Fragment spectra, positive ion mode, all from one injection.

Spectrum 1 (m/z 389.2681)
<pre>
165.0911 | 100 <C10H13O2+>
292.2624 | 34
95.0856 | 21 <C7H11+>
81.0701 | 19 <C6H9+>
205.1219 | 18 <C13H17O2+ loss of C11H20O2>
164.0832 | 15 <C10H12O2+•>
109.1012 | 14 <C8H13+>
371.2603 | 14 <C24H35O3+ loss of H2O>
135.1170 | 13 <C10H15+>
389.2656 | 12 <C24H37O4+ (precursor)>
</pre>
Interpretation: C24H37O4+; most likely C24H36O4 as [M+H]+. No structure assigned. This scan alone may not settle the call. tR 326 s.

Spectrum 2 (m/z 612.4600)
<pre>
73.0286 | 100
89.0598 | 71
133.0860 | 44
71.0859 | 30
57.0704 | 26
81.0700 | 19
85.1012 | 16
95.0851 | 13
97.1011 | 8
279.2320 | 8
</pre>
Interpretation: Low-mass fragments fit 97.1011 C7H13+, 95.0851 C7H11+, 89.0598 C4H9O2+, 85.1012 C6H13+, 81.0700 C6H9+, 73.0286 C3H5O2+, 71.0859 C5H11+, 57.0704 C4H9+. Ranked ion formulas (unconfirmed): C31H67NO8P+ 0.20. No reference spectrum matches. tR 346 s.

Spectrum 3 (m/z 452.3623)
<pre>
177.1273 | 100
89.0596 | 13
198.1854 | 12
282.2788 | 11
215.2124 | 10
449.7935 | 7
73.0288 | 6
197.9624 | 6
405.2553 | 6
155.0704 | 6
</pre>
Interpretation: Low-mass fragments fit 89.0596 C4H9O2+, 73.0288 C3H5O2+. No confident formula. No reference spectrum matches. tR 372 s.

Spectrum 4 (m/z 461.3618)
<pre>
165.0912 | 100 <C10H13O2+>
81.0701 | 15 <C6H9+>
149.0967 | 14 <C10H13O+>
95.0855 | 14 <C7H11+>
205.1221 | 7 <C13H17O2+>
166.0939 | 6
123.1170 | 5 <C9H15+>
109.1009 | 5 <C8H13+>
177.0909 | 4 <C11H13O2+>
69.0702 | 4 <C5H9+>
</pre>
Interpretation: Tentatively 13'-carboxy-alpha-tocopherol, Cc1c(C)c2c(c(C)c1O)CCC(C)(CCCC(C)CCCC(C)CCCC(C)C(=O)O)O2 or a related isomer (C29H48O4, [M+H]+). Likely class: Prenol lipids. tR 375 s.
Chance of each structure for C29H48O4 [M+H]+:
- 13'-carboxy-alpha-tocopherol, Cc1c(C)c2c(c(C)c1O)CCC(C)(CCCC(C)CCCC(C)CCCC(C)C(=O)O)O2 (54%)
- something else (46%)

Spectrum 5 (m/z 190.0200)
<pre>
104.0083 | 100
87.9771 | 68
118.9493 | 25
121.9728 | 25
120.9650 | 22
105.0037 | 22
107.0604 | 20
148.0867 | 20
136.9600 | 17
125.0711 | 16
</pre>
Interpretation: No confident formula. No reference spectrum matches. tR 444 s.

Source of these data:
Organism or sample type: Mus musculus
Instrument: Q Exactive
Preparation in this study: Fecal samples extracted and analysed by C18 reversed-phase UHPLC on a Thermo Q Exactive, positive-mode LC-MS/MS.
Sample: time: day 4 of sleep disruption; latitude and longitude as deposited: 42.06 N, 87.67 W; treatment: sleep disruption; medium: high-fat diet; method: C18 RP UHPLC, Q Exactive, positive mode; material: feces; strain: C57BL/6N
Dataset: ONR MouseStudy
Tags: Sleep Disruption
